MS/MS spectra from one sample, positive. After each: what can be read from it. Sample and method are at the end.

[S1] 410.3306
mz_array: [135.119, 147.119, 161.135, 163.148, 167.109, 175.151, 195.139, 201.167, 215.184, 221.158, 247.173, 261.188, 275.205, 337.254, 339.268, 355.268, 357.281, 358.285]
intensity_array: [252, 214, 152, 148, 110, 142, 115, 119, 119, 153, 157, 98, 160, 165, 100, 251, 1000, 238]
Composition C24H44NO4+; not identified further. This scan alone may not settle the call. Eluted at 361 s.

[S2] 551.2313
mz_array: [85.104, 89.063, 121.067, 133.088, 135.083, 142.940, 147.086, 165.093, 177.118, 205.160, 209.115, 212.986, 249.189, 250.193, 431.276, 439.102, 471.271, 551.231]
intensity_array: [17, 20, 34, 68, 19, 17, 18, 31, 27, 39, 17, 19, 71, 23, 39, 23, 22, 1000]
Low-mass fragments fit 165.093 C10H13O2+, 135.083 C9H11O+. No formula scored well. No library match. Eluted at 365 s.

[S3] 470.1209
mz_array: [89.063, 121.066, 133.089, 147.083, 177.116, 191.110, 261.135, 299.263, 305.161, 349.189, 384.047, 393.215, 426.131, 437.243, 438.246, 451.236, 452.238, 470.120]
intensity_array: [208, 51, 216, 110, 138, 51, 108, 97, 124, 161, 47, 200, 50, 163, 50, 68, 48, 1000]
Neutral losses: CO2 to 426.131. Low-mass fragments fit 121.066 C8H9O+. No formula scored well. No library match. Eluted at 369 s.

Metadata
Sample origin: Homo sapiens
Acquired on: maXis
Preparation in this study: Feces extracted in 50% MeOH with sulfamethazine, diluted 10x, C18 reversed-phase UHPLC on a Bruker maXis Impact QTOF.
Method: C18 RP-UHPLC, Bruker maXis Impact
Clinical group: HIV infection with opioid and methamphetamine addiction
Material: feces
Extract: 50% methanol
Treatment: with buffer
Project: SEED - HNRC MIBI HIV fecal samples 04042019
